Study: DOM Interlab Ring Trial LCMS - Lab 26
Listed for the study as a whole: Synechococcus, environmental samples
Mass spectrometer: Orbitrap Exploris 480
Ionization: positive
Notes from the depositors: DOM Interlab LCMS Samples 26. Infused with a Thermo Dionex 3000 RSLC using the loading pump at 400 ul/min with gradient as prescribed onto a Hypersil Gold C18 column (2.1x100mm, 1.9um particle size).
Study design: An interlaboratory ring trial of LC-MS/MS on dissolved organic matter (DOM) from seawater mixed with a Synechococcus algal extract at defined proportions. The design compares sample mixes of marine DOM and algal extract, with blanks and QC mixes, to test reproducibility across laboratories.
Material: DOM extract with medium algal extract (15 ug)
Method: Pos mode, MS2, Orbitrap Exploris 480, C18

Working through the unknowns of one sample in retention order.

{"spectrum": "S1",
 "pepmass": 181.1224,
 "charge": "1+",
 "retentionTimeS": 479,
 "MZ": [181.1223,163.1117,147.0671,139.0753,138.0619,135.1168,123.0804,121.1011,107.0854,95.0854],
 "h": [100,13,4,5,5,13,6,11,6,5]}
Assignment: [M+H]+ of C11H16O2; probably Dihydroactinidiolide, CC1(C)CCCC2(C)OC(=O)C=C12 or a near isomer.
Structure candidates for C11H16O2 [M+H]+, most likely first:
  Dihydroactinidiolide, CC1(C)CCCC2(C)OC(=O)C=C12 40%
  not listed 60%
Peaks:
  95.0854: C7H11+ (C4H6O2 lost)
  107.0854: C8H11+ (C3H6O2 lost)
  121.1011: C9H13+ (C2H4O2 lost)
  123.0804: C8H11O+ (C3H6O lost)
  135.1168: C10H15+ (CH2O2 lost)
  139.0753: C8H11O2+ (C3H6 lost)
  163.1117: C11H15O+ (H2O lost)
  181.1223: precursor

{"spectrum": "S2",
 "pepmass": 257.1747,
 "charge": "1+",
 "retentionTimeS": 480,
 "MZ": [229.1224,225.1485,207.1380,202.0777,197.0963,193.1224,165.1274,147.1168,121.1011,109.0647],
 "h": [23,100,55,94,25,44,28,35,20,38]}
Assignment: Likely formula C14H24O4 ([M+H]+, ion C14H25O4+).
Peaks:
  109.0647: C7H9O+
  121.1011: C9H13+
  147.1168: C11H15+
  165.1274: C11H17O+ (C3H8O3 lost)
  193.1224: C12H17O2+ (C2H8O2 lost)
  207.1380: C13H19O2+ (CH6O2 lost)
  225.1485: C13H21O3+ (CH4O lost)

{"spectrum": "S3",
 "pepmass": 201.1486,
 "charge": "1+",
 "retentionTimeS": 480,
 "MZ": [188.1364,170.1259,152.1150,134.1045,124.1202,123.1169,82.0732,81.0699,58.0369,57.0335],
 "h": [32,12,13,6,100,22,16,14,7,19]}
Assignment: Ion formula C11H21O3+; adduct and structure open. This scan alone may not settle the call. Some main peaks are unassigned, so the spectrum may be mixed.

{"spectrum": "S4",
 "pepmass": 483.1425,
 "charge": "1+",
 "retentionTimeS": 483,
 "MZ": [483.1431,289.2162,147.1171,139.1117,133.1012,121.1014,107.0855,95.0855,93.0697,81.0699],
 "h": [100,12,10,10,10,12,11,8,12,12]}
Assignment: By mass alone: 147.1171 C11H15+, 139.1117 C9H15O+, 133.1012 C10H13+, 121.1014 C9H13+, 107.0855 C8H11+, 95.0855 C7H11+, 93.0697 C7H9+, 81.0699 C6H9+.

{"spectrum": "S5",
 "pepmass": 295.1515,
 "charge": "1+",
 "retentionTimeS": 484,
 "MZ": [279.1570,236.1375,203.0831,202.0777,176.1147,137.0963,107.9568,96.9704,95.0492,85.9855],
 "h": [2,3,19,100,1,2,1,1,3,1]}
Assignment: Ion formula C14H24NaO5+; adduct and structure open. Another ion of the same compound would help confirm this. Some main peaks are unassigned, so the spectrum may be mixed.

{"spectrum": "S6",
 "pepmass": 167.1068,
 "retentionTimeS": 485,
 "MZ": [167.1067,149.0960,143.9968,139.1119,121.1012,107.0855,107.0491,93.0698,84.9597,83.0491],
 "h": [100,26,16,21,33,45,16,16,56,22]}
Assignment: Ion formula C10H15O2+; adduct and structure open.
Peaks:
  83.0491: C5H7O+ (C5H8O lost)
  93.0698: C7H9+ (C3H6O2 lost)
  107.0491: C7H7O+ (C3H8O lost)
  107.0855: C8H11+ (C2H4O2 lost)
  121.1012: C9H13+ (CH2O2 lost)
  139.1119: C9H15O+ (CO lost)
  149.0960: C10H13O+ (H2O lost)
  167.1067: precursor

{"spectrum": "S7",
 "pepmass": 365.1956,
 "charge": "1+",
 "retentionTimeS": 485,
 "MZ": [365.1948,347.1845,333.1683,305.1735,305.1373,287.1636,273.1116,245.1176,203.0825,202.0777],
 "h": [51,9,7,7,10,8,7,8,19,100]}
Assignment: Reads as metal adduct ion.

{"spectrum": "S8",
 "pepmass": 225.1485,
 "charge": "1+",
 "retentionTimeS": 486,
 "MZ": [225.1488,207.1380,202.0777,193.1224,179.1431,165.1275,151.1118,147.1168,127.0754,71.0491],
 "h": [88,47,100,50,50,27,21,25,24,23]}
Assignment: Ion formula C13H21O3+; adduct and structure open.
Peaks:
  71.0491: C4H7O+
  127.0754: C7H11O2+ (C6H10O lost)
  147.1168: C11H15+ (C2H6O3 lost)
  151.1118: C10H15O+ (C3H6O2 lost)
  165.1275: C11H17O+ (C2H4O2 lost)
  179.1431: C12H19O+ (CH2O2 lost)
  193.1224: C12H17O2+ (CH4O lost)
  207.1380: C13H19O2+ (H2O lost)
  225.1488: precursor

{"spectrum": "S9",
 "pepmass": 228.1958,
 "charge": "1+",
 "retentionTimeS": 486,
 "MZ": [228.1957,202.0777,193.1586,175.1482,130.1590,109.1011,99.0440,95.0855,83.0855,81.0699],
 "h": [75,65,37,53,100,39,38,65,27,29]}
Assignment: Likely formula C13H25NO2 ([M+H]+, ion C13H26NO2+).
Peaks:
  81.0699: C6H9+
  83.0855: C6H11+
  95.0855: C7H11+
  99.0440: C5H7O2+
  109.1011: C8H13+
  130.1590: C8H20N+ (C5H6O2 lost)
  175.1482: C13H19+ (2 H2O + NH3 lost)
  193.1586: C13H21O+ (H2O + NH3 lost)
  228.1957: precursor

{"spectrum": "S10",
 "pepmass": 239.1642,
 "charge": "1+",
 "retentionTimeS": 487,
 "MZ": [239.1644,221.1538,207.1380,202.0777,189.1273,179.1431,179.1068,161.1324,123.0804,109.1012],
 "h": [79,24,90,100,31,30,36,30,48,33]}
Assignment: Ion formula C14H23O3+; adduct and structure open.
Peaks:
  109.1012: C8H13+
  123.0804: C8H11O+
  161.1324: C12H17+ (C2H6O3 lost)
  179.1068: C11H15O2+ (C3H8O lost)
  179.1431: C12H19O+ (C2H4O2 lost)
  189.1273: C13H17O+ (CH6O2 lost)
  207.1380: C13H19O2+ (CH4O lost)
  221.1538: C14H21O2+ (H2O lost)
  239.1644: precursor

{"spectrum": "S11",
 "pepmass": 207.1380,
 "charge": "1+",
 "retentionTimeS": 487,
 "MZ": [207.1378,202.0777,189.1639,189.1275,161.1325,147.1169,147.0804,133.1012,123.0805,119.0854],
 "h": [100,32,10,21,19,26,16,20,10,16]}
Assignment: Ion formula C13H19O2+; adduct and structure open.
Peaks:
  119.0854: C9H11+ (C4H8O2 lost)
  123.0805: C8H11O+ (C5H8O lost)
  133.1012: C10H13+ (C3H6O2 lost)
  147.0804: C10H11O+ (C3H8O lost)
  147.1169: C11H15+ (C2H4O2 lost)
  161.1325: C12H17+ (CH2O2 lost)
  189.1275: C13H17O+ (H2O lost)
  207.1378: precursor

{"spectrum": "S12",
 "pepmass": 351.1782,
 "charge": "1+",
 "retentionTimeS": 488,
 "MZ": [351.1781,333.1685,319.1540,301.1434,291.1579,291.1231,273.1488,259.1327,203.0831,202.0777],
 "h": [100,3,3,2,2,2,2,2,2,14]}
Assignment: Precursor loses H2O to 333.1685, C2H4O2 to 291.1579.

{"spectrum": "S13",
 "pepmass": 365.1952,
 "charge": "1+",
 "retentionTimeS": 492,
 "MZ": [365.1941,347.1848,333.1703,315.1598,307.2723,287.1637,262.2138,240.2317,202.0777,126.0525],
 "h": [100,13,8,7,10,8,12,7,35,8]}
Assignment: Precursor loses H2O to 347.1848.

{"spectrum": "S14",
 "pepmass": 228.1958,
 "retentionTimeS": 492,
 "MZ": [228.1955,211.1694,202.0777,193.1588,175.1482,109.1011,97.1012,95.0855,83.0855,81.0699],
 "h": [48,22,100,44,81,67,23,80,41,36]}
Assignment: Ion formula C13H26NO2+; adduct and structure open.
Peaks:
  81.0699: C6H9+
  83.0855: C6H11+
  95.0855: C7H11+
  97.1012: C7H13+
  109.1011: C8H13+
  175.1482: C13H19+ (2 H2O + NH3 lost)
  193.1588: C13H21O+ (H2O + NH3 lost)
  211.1694: C13H23O2+ (NH3 lost)
  228.1955: precursor

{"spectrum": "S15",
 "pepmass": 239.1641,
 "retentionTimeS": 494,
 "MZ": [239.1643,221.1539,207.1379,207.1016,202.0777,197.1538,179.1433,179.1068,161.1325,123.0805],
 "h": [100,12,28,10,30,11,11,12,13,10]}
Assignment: Ion formula C14H23O3+; adduct and structure open.
Peaks:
  123.0805: C8H11O+
  161.1325: C12H17+ (C2H6O3 lost)
  179.1068: C11H15O2+ (C3H8O lost)
  179.1433: C12H19O+ (C2H4O2 lost)
  197.1538: C12H21O2+ (C2H2O lost)
  207.1379: C13H19O2+ (CH4O lost)
  221.1539: C14H21O2+ (H2O lost)
  239.1643: precursor

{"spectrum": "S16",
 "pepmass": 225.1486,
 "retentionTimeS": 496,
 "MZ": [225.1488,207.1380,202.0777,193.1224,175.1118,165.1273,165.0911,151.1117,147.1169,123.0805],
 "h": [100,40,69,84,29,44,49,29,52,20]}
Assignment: Likely formula C13H20O3 ([M+H]+, ion C13H21O3+).
Peaks:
  123.0805: C8H11O+
  147.1169: C11H15+ (C2H6O3 lost)
  151.1117: C10H15O+ (C3H6O2 lost)
  165.0911: C10H13O2+ (C3H8O lost)
  165.1273: C11H17O+ (C2H4O2 lost)
  175.1118: C12H15O+ (CH6O2 lost)
  193.1224: C12H17O2+ (CH4O lost)
  207.1380: C13H19O2+ (H2O lost)
  225.1488: precursor

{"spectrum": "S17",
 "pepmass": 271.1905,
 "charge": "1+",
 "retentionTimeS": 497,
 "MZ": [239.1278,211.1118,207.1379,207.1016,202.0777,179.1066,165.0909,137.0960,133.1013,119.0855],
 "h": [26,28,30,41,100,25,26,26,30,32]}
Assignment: Likely formula C15H26O4 ([M+H]+, ion C15H27O4+).

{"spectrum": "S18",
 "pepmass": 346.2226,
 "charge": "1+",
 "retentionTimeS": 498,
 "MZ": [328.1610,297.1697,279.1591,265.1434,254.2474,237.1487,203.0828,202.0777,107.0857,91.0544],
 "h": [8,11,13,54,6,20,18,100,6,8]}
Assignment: Ion formula C17H32NO6+; adduct and structure open. This scan alone may not settle the call.

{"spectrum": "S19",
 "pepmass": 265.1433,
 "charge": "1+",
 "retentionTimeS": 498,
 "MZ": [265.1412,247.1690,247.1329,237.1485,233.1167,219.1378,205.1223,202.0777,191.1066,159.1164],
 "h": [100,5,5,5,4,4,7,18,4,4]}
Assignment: Precursor loses H2O to 247.1329, CO to 237.1485, CH4O to 233.1167, C2H4O2 to 205.1223. By mass alone: 159.1164 C12H15+.

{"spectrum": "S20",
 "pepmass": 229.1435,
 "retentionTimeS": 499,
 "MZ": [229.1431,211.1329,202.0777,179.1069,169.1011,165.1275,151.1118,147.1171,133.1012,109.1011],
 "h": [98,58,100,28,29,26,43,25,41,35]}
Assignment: Likely formula C12H20O4 ([M+H]+, ion C12H21O4+).
Peaks:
  109.1011: C8H13+
  133.1012: C10H13+ (C2H8O4 lost)
  147.1171: C11H15+ (CH6O4 lost)
  151.1118: C10H15O+ (C2H6O3 lost)
  165.1275: C11H17O+ (CH2O2 + H2O lost)
  179.1069: C11H15O2+ (CH6O2 lost)
  211.1329: C12H19O3+ (H2O lost)
  229.1431: precursor

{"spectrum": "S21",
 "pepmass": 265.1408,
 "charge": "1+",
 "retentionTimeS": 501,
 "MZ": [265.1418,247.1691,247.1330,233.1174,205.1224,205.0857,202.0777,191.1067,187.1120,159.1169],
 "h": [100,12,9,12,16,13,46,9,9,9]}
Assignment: Unassigned.

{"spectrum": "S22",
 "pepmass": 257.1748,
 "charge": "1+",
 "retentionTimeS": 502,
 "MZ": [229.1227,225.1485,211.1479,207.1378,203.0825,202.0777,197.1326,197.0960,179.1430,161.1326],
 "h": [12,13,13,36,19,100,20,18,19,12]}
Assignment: Likely formula C14H24O4 ([M+H]+, ion C14H25O4+).

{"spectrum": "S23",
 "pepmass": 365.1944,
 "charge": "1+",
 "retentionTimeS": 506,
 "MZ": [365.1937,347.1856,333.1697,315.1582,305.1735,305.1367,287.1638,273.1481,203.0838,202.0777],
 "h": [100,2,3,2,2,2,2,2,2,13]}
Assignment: Reads as metal adduct ion.

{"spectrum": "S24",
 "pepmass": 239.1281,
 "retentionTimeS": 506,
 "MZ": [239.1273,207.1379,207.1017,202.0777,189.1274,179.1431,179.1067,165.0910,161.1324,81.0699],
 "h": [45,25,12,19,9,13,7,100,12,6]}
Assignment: Likely formula C13H18O4 ([M+H]+, ion C13H19O4+).
Peaks:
  81.0699: C6H9+
  161.1324: C12H17+ (CH2O4 lost)
  165.0910: C10H13O2+ (C3H6O2 lost)
  179.1067: C11H15O2+ (C2H4O2 lost)
  207.1017: C12H15O3+ (CH4O lost)
  239.1273: precursor

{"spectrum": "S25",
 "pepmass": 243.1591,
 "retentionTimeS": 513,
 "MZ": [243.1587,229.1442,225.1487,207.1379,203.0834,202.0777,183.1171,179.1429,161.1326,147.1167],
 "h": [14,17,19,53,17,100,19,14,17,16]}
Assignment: Likely formula C13H22O4 ([M+H]+, ion C13H23O4+).
Peaks:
  147.1167: C11H15+ (C2H8O4 lost)
  161.1326: C12H17+ (CH6O4 lost)
  179.1429: C12H19O+ (CH2O2 + H2O lost)
  207.1379: C13H19O2+ (2 H2O lost)
  225.1487: C13H21O3+ (H2O lost)
  229.1442: C12H21O4+ (CH2 lost)
  243.1587: precursor

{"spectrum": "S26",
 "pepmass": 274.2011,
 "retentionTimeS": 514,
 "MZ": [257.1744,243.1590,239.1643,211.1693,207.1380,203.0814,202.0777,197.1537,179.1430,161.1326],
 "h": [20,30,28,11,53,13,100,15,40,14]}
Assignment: Likely formula C14H24O4 ([M+NH4]+, ion C14H28NO4+).
Peaks:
  161.1326: C12H17+
  179.1430: C12H19O+ (C2H9NO3 lost)
  197.1537: C12H21O2+ (C2H7NO2 lost)
  207.1380: C13H19O2+ (CH9NO2 lost)
  211.1693: C13H23O2+ (CH5NO2 lost)
  239.1643: C14H23O3+ (H2O + NH3 lost)
  243.1590: C13H23O4+ (CH5N lost)
  257.1744: C14H25O4+ (NH3 lost)

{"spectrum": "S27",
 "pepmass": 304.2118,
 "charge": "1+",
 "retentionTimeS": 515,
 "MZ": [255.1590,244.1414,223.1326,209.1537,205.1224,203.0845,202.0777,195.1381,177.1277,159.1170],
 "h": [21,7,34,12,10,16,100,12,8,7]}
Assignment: Ion formula C15H30NO5+; adduct and structure open. This scan alone may not settle the call.

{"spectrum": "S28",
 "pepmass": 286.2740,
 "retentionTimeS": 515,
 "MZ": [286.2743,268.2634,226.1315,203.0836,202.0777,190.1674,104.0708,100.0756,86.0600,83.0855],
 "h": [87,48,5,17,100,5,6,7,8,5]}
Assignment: Likely formula C17H35NO2 ([M+H]+, ion C17H36NO2+).

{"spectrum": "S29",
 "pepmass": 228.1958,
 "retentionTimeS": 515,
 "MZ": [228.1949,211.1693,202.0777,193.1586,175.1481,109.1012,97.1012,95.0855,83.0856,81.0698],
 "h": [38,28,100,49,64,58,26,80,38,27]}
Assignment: Ion formula C13H26NO2+; adduct and structure open.
Peaks:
  81.0698: C6H9+
  83.0856: C6H11+
  95.0855: C7H11+
  97.1012: C7H13+
  109.1012: C8H13+
  175.1481: C13H19+ (2 H2O + NH3 lost)
  193.1586: C13H21O+ (H2O + NH3 lost)
  211.1693: C13H23O2+ (NH3 lost)
  228.1949: precursor

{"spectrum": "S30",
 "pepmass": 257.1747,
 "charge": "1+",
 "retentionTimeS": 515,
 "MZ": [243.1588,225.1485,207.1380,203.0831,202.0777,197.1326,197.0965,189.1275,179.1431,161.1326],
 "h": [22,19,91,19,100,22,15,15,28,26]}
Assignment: Likely formula C14H24O4 ([M+H]+, ion C14H25O4+).
Peaks:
  161.1326: C12H17+ (C2H8O4 lost)
  179.1431: C12H19O+ (C2H6O3 lost)
  189.1275: C13H17O+ (CH8O3 lost)
  207.1380: C13H19O2+ (CH6O2 lost)
  225.1485: C13H21O3+ (CH4O lost)
  243.1588: C13H23O4+ (CH2 lost)

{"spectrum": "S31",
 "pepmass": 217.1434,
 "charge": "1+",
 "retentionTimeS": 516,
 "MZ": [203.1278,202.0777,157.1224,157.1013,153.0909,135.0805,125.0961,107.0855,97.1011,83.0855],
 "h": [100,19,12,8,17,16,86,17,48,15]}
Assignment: Tentatively Dimethyl azelate, COC(=O)CCCCCCCC(=O)OC (C11H20O4, [M+H]+).
Structure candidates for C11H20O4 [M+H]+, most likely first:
  Dimethyl azelate, COC(=O)CCCCCCCC(=O)OC 69%
  10-Methoxy-10-oxodecanoic acid, COC(=O)CCCCCCCCC(=O)O 4%
  not listed 27%
Peaks:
  83.0855: C6H11+
  97.1011: C7H13+
  107.0855: C8H11+
  125.0961: C8H13O+ (C3H8O3 lost)
  135.0805: C9H11O+ (C2H10O3 lost)
  153.0909: C9H13O2+ (C2H8O2 lost)
  157.1224: C9H17O2+ (C2H4O2 lost)
  203.1278: C10H19O4+ (CH2 lost)

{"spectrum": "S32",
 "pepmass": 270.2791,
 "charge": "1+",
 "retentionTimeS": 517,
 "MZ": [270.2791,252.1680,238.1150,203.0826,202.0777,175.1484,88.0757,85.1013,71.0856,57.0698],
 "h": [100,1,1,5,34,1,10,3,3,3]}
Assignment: Likely formula C17H35NO ([M+H]+, ion C17H36NO+).

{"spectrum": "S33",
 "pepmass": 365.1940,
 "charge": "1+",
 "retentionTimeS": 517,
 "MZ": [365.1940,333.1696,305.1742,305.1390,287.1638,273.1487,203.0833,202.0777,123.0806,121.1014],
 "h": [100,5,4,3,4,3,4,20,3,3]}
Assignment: Reads as metal adduct ion.

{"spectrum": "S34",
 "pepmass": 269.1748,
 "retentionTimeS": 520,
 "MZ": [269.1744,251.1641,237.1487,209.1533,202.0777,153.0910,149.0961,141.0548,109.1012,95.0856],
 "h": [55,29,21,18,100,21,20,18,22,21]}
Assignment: Likely formula C15H24O4 ([M+H]+, ion C15H25O4+).
Peaks:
  95.0856: C7H11+
  109.1012: C8H13+
  141.0548: C7H9O3+
  149.0961: C10H13O+
  153.0910: C9H13O2+
  209.1533: C13H21O2+ (C2H4O2 lost)
  237.1487: C14H21O3+ (CH4O lost)
  251.1641: C15H23O3+ (H2O lost)
  269.1744: precursor
